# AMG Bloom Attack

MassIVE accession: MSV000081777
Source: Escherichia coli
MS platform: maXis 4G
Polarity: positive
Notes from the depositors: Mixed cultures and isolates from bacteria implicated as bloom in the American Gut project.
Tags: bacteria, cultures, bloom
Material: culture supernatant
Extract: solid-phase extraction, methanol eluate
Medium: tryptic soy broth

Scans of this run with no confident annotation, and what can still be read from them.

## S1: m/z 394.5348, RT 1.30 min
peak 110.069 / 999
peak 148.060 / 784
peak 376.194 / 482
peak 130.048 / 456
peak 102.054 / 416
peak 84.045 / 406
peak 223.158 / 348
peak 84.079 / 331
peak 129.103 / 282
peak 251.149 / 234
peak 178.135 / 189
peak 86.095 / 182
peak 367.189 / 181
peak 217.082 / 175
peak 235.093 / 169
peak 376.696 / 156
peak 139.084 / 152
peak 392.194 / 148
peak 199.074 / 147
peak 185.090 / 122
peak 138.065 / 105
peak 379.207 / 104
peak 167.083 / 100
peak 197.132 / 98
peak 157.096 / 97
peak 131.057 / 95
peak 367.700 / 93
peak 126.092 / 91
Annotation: By mass alone: 102.054 C4H8NO2+, 86.095 C5H12N+, 84.079 C5H10N+, 84.045 C4H6NO+.

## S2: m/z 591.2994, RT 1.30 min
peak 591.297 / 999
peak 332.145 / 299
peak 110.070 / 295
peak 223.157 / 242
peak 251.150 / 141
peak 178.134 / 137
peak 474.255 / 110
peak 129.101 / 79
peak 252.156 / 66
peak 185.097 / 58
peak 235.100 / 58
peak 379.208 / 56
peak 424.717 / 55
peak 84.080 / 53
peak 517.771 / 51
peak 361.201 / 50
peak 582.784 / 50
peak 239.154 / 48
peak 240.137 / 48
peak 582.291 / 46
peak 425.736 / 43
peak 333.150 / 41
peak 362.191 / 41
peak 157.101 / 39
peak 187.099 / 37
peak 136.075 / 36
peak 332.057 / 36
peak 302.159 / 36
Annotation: By mass alone: 84.080 C5H10N+.

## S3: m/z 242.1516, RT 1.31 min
peak 197.129 / 999 [C10H17N2O2+ (CH3NO lost)]
peak 225.121 / 815 [C11H17N2O3+ (NH3 lost)]
peak 86.096 / 622 [C5H12N+]
peak 84.044 / 432 [C4H6NO+]
peak 226.123 / 288
peak 158.095 / 196
peak 141.066 / 190 [C6H9N2O2+]
peak 156.074 / 175
peak 213.087 / 153
peak 231.092 / 153
peak 110.070 / 141 [C5H8N3+]
peak 114.091 / 138 [C6H12NO+]
peak 105.068 / 120
peak 130.046 / 113
peak 169.132 / 113 [C9H17N2O+ (C2H3NO2 lost)]
peak 198.135 / 113
peak 198.150 / 113
peak 182.090 / 110
peak 142.068 / 107
peak 184.096 / 101 [C9H14NO3+ (C2H6N2 lost)]
peak 226.172 / 101
peak 239.122 / 101
peak 120.082 / 98 [C8H10N+]
peak 141.097 / 98
peak 185.103 / 98
peak 227.125 / 98
peak 197.169 / 95
peak 128.044 / 92 [C4H6N3O2+]
Annotation: [M+H]+ of C11H19N3O3; a weak lead is CC(C)CC1NC(=O)C(CCC(N)=O)NC1=O or something close to it. This scan alone may not settle the call. Confidence 0.61.
Chance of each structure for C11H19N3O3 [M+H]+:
  CC(C)CC1NC(=O)C(CCC(N)=O)NC1=O 61%
  not listed 39%

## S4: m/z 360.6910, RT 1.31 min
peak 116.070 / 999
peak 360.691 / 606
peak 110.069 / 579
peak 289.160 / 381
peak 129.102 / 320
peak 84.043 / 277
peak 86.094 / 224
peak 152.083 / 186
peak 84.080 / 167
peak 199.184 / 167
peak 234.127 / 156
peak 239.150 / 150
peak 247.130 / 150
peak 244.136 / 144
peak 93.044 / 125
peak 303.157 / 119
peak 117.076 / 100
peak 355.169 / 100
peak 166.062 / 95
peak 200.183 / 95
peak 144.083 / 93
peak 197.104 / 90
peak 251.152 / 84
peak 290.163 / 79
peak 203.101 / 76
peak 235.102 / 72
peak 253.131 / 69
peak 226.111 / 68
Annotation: By mass alone: 116.070 C5H10NO2+, 84.080 C5H10N+.

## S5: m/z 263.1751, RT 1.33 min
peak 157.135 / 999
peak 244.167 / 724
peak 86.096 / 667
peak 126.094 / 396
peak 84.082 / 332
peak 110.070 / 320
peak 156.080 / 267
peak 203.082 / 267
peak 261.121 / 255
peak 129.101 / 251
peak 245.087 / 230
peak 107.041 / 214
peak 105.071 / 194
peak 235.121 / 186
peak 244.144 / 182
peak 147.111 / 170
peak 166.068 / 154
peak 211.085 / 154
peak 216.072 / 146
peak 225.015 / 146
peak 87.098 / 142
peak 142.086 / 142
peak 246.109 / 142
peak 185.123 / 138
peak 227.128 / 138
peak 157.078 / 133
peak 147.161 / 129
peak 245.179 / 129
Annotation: By mass alone: 147.161 C6H19N4+, 86.096 C5H12N+, 84.082 C5H10N+.

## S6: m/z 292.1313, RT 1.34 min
peak 205.098 / 999 [C11H13N2O2+ (C3H5NO2 lost)]
peak 188.072 / 941 [C11H10NO2+]
peak 146.061 / 454 [C9H8NO+]
peak 130.064 / 229 [C9H8N+]
peak 159.092 / 193 [C10H11N2+]
peak 206.104 / 169
peak 144.078 / 166
peak 115.052 / 144
peak 189.073 / 122
peak 143.070 / 118 [C7H11O3+]
peak 86.094 / 115
peak 156.079 / 106 [C11H10N+]
peak 246.127 / 104
peak 84.081 / 85 [C5H10N+]
peak 170.061 / 85 [C11H8NO+]
peak 201.101 / 85 [C12H13N2O+ (C2H5NO3 lost)]
peak 132.080 / 84 [C9H10N+]
peak 158.063 / 84
peak 247.101 / 81
peak 110.069 / 78
peak 120.083 / 77
peak 147.064 / 63
peak 255.859 / 63
peak 266.122 / 62
peak 118.061 / 58 [C3H8N3O2+]
peak 276.139 / 56
peak 91.055 / 53 [C7H7+]
peak 132.041 / 53
Annotation: [M+H]+ of C14H17N3O4; probably NC(CO)C(=O)NC(Cc1c[nH]c2ccccc12)C(=O)O or a near isomer. Confidence 0.71.
Chance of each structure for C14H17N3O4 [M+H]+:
  NC(CO)C(=O)NC(Cc1c[nH]c2ccccc12)C(=O)O 71%
  NC(COC(=O)C(N)Cc1c[nH]c2ccccc12)C(=O)O 4%
  not listed 25%

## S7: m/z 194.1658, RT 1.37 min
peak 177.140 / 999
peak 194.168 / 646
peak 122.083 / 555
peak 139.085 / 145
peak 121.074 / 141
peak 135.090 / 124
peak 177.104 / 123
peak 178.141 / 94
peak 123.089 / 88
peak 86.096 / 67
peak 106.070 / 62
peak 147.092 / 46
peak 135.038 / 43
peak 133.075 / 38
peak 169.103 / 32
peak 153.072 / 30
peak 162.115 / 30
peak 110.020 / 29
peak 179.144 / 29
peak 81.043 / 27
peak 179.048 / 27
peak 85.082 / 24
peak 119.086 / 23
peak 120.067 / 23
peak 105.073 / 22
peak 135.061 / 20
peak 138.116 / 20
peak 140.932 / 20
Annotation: Tentative formulas, best first: C11H20N3+, score 0.93. If right, neutral C11H19N3, [M+H]+. If C11H20N3+: main product ions: 177.140 C11H17N2+, 135.090 C8H11N2+, 121.074 C7H9N2+, 86.096 C5H12N+. Precursor loses NH3 to 177.140.

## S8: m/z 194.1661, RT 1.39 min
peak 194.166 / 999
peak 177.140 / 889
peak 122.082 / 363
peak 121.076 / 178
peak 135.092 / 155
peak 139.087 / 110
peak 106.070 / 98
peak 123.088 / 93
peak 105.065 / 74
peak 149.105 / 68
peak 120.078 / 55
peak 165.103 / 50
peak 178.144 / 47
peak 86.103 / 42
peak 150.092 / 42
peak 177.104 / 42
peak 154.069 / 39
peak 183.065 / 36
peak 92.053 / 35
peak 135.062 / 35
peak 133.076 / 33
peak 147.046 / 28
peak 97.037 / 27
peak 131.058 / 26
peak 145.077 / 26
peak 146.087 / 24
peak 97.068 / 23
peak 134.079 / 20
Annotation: Composition C11H20N3+; not identified further. This scan alone may not settle the call.

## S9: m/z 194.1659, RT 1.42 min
peak 177.138 / 999 [C11H17N2+ (NH3 lost)]
peak 194.166 / 461 [precursor]
peak 122.083 / 301
peak 121.077 / 200 [C7H9N2+ (C4H11N lost)]
peak 106.073 / 108
peak 177.106 / 95
peak 135.042 / 92
peak 178.143 / 81
peak 105.069 / 78 [C8H9+ (C3H11N3 lost)]
peak 123.088 / 60
peak 135.094 / 50
peak 161.101 / 49
peak 139.082 / 34
peak 177.055 / 31
peak 136.114 / 29
peak 136.092 / 28
peak 134.061 / 27
peak 107.060 / 26
peak 141.123 / 25
peak 103.054 / 23
peak 147.062 / 23
peak 179.053 / 21
peak 96.057 / 20
peak 169.972 / 20
peak 179.143 / 18
peak 123.004 / 17
peak 149.124 / 17
peak 175.138 / 16
Annotation: C11H20N3+; most likely C11H19N3 as [M+H]+. No structure assigned. This scan alone may not settle the call. Confidence 0.87.

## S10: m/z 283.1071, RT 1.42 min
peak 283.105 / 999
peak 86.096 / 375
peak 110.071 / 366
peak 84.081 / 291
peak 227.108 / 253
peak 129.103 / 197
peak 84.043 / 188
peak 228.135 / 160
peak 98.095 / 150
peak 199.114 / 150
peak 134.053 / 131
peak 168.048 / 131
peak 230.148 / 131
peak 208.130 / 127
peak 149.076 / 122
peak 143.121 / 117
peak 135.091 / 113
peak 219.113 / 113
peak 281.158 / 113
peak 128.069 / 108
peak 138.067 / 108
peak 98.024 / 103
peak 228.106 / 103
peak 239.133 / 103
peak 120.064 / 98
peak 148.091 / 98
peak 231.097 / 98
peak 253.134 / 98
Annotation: Composition C14H16N2NaO3+; not identified further. Another ion of the same compound would help confirm this.

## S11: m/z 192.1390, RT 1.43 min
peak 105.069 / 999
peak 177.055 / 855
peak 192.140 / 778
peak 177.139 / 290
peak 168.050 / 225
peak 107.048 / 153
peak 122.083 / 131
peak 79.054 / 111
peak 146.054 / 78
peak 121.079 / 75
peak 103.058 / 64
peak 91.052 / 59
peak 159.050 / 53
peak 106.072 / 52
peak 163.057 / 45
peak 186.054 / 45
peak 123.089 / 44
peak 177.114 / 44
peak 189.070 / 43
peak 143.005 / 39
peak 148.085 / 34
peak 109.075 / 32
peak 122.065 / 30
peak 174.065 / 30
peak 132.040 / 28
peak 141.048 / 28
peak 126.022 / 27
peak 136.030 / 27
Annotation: Best ion formula, uncertain: C12H18NO+.

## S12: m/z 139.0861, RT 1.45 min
peak 139.087 / 999 [precursor]
peak 121.075 / 631 [C7H9N2+ (H2O lost)]
peak 109.078 / 125
peak 110.082 / 98
peak 108.076 / 89
peak 122.077 / 80
peak 94.065 / 56 [C6H8N+ (CH3NO lost)]
peak 120.832 / 56
peak 111.042 / 53
peak 121.115 / 39
Annotation: C7H11N2O+; most likely C7H10N2O as [M+H]+. No structure assigned. This scan alone may not settle the call. Confidence 0.80.

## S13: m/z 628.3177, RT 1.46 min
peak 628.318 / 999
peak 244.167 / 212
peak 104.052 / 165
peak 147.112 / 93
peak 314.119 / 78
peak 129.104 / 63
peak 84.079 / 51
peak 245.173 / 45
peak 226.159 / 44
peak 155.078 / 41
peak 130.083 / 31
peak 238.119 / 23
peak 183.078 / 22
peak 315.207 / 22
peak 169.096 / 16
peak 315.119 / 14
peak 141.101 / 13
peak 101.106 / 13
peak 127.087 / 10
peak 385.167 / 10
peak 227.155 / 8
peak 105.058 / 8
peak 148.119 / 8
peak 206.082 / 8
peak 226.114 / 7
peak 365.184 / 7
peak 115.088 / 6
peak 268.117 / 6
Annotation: By mass alone: 129.104 C6H13N2O+, 101.106 C5H13N2+.

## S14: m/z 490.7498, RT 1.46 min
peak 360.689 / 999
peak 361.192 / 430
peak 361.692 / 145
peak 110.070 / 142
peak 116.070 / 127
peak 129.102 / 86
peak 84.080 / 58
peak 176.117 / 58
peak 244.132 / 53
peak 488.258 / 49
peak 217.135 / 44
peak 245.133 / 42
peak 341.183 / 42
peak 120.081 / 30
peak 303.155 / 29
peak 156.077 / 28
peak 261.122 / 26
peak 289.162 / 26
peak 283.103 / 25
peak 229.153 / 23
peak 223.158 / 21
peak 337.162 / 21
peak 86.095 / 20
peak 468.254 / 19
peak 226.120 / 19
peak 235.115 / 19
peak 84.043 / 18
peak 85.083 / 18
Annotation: By mass alone: 116.070 C5H10NO2+, 84.080 C5H10N+.

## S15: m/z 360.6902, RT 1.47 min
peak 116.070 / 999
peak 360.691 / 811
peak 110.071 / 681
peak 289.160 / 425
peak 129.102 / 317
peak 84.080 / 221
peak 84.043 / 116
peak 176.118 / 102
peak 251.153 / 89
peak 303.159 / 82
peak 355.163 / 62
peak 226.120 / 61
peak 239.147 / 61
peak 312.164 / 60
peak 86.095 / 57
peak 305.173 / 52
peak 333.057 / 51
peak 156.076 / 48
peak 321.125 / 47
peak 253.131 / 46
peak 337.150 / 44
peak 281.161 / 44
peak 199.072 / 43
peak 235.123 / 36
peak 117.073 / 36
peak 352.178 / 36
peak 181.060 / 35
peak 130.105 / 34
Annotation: By mass alone: 116.070 C5H10NO2+, 86.095 C5H12N+, 84.080 C5H10N+.

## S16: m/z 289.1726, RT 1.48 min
peak 84.080 / 999 [C5H10N+]
peak 136.076 / 768 [C8H10NO+]
peak 129.103 / 640 [C6H13N2O+]
peak 281.202 / 384
peak 182.081 / 379
peak 181.135 / 330
peak 183.148 / 330 [C10H19N2O+]
peak 142.123 / 302 [C8H16NO+]
peak 200.137 / 282
peak 183.108 / 239
peak 155.117 / 236 [C8H15N2O+]
peak 279.138 / 236
peak 101.102 / 226
peak 165.054 / 208
peak 84.042 / 203
peak 271.205 / 178
peak 91.054 / 135 [C7H7+]
peak 199.073 / 125
peak 217.087 / 125
peak 119.049 / 119 [C8H7O+]
peak 123.042 / 119 [C7H7O2+]
peak 269.206 / 119
peak 282.178 / 119
peak 120.084 / 117
peak 130.106 / 114
peak 127.123 / 112 [C7H15N2+]
peak 86.097 / 107 [C5H12N+]
peak 244.134 / 107
Annotation: Best ion formula, uncertain: C13H25N2O5+. Another ion of the same compound would help confirm this. Confidence 0.53.

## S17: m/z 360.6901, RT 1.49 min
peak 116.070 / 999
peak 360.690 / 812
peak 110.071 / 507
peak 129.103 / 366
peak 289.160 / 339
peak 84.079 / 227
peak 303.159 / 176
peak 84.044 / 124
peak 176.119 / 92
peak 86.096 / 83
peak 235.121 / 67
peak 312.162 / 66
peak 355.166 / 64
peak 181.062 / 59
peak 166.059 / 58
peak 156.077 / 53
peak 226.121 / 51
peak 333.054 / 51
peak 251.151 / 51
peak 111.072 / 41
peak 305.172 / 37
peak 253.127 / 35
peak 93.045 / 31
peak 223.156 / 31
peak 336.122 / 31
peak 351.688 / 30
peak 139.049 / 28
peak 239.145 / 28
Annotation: By mass alone: 116.070 C5H10NO2+, 86.096 C5H12N+, 84.079 C5H10N+.

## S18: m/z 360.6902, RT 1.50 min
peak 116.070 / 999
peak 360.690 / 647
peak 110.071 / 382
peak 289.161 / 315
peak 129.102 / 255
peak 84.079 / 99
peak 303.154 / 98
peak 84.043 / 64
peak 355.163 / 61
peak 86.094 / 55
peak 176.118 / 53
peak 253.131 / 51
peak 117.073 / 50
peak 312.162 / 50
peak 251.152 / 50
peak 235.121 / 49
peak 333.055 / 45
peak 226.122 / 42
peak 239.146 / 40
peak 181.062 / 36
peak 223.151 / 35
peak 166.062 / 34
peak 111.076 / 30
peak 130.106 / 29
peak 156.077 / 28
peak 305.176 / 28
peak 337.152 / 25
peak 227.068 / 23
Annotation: By mass alone: 116.070 C5H10NO2+, 84.079 C5H10N+.

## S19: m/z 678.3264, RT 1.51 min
peak 678.325 / 999 [precursor]
peak 235.084 / 524
peak 304.105 / 388
peak 190.061 / 304 [C9H8N3O2+]
peak 435.203 / 287
peak 322.117 / 276
peak 244.130 / 202
peak 417.194 / 120
peak 189.077 / 106
peak 217.074 / 100 [C15H9N2+]
peak 294.121 / 98
peak 323.119 / 79
peak 193.074 / 78 [C13H9N2+]
peak 236.086 / 78
peak 305.107 / 72
peak 147.076 / 67 [C5H11N2O3+]
peak 165.077 / 55
peak 436.208 / 54
peak 389.196 / 52
peak 407.205 / 51
peak 218.056 / 45 [C10H8N3O3+]
peak 171.068 / 41
peak 110.070 / 31 [C5H8N3+]
peak 130.053 / 31
peak 532.263 / 30 [C23H34N9O6+]
peak 292.101 / 30
peak 281.121 / 27
peak 207.087 / 26
Annotation: Best ion formula, uncertain: C29H44N9O10+. Confidence 0.84.
